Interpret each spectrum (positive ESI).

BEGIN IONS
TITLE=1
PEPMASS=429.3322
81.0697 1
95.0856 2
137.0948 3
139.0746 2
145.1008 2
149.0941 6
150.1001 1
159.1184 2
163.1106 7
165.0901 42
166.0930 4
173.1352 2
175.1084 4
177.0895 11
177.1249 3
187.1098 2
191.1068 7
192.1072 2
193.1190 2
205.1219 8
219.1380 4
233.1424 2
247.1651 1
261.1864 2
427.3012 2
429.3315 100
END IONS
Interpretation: Ranked ion formulas (unconfirmed): C23H45N2O5+ (score 0.30, explains 48%). RT = 585 s

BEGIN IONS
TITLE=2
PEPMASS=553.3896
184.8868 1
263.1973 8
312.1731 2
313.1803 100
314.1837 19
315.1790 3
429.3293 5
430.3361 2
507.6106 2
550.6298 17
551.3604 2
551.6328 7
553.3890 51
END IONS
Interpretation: Best ion formula, uncertain: C30H58NaO5S+. RT = 589 s.
Candidates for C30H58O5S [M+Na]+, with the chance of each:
Didodecyl 3,3'-sulphinylbispropionate, CCCCCCCCCCCCOC(=O)CC[S+]([O-])CCC(=O)OCCCCCCCCCCCC (37%)
none of these (63%)

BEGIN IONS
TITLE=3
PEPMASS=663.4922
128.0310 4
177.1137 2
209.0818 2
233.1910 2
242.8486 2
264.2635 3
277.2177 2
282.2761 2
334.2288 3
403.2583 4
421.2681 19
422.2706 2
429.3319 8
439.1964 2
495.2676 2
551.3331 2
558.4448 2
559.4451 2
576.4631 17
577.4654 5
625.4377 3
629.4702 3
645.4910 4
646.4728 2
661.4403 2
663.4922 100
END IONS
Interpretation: The ion is C36H68N2NaO7+. A better scan would help confirm this. RT = 590 s

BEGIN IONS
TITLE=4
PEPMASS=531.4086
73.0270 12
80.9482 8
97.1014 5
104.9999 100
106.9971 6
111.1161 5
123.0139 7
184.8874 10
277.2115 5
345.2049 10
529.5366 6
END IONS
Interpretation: Tentatively CCCCCCCCCCCCOC(=O)CCSCCC(=O)OCCCCCCC(O)CCCCC or a related isomer (C30H58O5S, [M+H]+). A better scan would help confirm this. RT = 591 s.
Candidates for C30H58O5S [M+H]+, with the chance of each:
Didodecyl 3,3'-sulphinylbispropionate, CCCCCCCCCCCCOC(=O)CC[S+]([O-])CCC(=O)OCCCCCCCCCCCC (28%)
CCCCCCCCCCCCOC(=O)CCSCCC(=O)OCCCCCCC(O)CCCCC (6%)
none of these (66%)

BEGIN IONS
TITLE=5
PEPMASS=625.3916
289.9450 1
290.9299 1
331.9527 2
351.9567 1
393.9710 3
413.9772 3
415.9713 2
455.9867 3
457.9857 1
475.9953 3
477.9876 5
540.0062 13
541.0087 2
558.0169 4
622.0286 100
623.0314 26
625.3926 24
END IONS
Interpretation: The ion is C32H58NaO10+. This ion alone may not settle the call. Some main peaks are unassigned, so the spectrum may be mixed. RT = 596 s

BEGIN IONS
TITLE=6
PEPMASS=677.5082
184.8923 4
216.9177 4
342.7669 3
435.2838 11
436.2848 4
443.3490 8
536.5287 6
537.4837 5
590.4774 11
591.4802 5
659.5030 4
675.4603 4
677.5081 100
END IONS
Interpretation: The ion is C37H70N2NaO7+. A better scan would help confirm this. RT = 602 s

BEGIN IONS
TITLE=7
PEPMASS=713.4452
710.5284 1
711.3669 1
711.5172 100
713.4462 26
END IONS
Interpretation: Best ion formula, uncertain: C36H66NaO12+. This ion alone may not settle the call. Some main peaks are unassigned, so the spectrum may be mixed. RT = 608 s

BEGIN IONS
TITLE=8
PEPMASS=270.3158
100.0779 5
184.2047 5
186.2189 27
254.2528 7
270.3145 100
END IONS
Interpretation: The ion is C18H40N+. RT = 609 s

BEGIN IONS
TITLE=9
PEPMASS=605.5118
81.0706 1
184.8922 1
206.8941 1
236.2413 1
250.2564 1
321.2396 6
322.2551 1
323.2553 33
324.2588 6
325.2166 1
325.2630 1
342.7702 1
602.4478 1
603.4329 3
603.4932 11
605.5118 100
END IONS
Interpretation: Likely formula C36H70O5 ([M+Na]+, ion C36H70NaO5+). This ion alone may not settle the call. RT = 611 s

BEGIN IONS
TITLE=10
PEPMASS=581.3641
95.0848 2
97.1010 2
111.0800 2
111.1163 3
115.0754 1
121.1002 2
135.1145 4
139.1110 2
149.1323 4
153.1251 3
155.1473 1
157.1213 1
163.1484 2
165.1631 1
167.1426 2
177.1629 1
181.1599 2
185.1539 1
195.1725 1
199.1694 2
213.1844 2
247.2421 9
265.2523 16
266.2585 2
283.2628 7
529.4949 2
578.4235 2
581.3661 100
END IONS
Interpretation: Small ions: 167.1426 C11H19O+, 149.1323 C11H17+, 111.1163 C8H15+. Ranked ion formulas (unconfirmed): C30H54NaO9+ (score 0.15, explains 84%). RT = 611 s

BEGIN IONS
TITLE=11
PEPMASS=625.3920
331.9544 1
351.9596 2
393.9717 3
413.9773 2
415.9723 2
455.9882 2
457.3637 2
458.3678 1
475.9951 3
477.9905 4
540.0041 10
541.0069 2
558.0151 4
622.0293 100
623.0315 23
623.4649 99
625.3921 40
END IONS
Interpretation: Best ion formula, uncertain: C32H58NaO10+. This ion alone may not settle the call. Some main peaks are unassigned, so the spectrum may be mixed. RT = 616 s

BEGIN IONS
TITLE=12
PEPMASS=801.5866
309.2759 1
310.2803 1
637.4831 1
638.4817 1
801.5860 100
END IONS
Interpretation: Best ion formula, uncertain: C46H82NaO9+. This ion alone may not settle the call. RT = 624 s

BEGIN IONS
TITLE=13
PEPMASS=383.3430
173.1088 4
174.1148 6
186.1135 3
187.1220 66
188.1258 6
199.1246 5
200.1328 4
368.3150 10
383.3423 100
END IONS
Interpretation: Ranked ion formulas (unconfirmed): C26H43N2+ (score 0.31, explains 43%). RT = 624 s

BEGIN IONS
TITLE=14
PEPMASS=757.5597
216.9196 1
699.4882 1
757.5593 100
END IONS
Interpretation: Best ion formula, uncertain: C44H78NaO8+. This ion alone may not settle the call. RT = 627 s

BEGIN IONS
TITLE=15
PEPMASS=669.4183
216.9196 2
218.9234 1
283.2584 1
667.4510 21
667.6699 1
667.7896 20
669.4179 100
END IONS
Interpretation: Best ion formula, uncertain: C34H62NaO11+. This ion alone may not settle the call. RT = 627 s

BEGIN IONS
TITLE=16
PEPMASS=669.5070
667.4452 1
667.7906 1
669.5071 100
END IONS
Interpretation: Reads as inorganic or metal-containing ion. A better scan would help confirm this. RT = 634 s

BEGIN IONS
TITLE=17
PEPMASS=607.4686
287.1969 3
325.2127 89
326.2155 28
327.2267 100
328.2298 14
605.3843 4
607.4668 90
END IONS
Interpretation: The ion is C38H64NaO4+. A better scan would help confirm this. RT = 650 s

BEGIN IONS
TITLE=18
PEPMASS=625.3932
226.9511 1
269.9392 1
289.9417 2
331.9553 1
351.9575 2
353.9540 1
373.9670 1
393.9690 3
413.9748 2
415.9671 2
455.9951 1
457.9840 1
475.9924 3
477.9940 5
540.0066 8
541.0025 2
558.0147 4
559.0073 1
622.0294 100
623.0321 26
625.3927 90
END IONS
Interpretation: Best ion formula, uncertain: C32H58NaO10+. This ion alone may not settle the call. Some main peaks are unassigned, so the spectrum may be mixed. RT = 655 s

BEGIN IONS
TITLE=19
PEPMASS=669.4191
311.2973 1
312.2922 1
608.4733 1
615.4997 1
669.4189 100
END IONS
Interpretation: Best ion formula, uncertain: C34H62NaO11+. This ion alone may not settle the call. RT = 660 s

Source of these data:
Sample origin: Homo sapiens
Acquired on: maXis
Study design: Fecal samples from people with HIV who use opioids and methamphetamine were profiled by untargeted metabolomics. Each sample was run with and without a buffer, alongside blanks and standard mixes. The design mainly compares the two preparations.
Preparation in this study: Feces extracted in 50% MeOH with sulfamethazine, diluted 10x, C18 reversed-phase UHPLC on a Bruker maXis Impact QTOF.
Sample metadata: clinical group: HIV infection with opioid and methamphetamine addiction; material: feces; extract: 50% methanol; treatment: with buffer; method: C18 RP-UHPLC, Bruker maXis Impact
Data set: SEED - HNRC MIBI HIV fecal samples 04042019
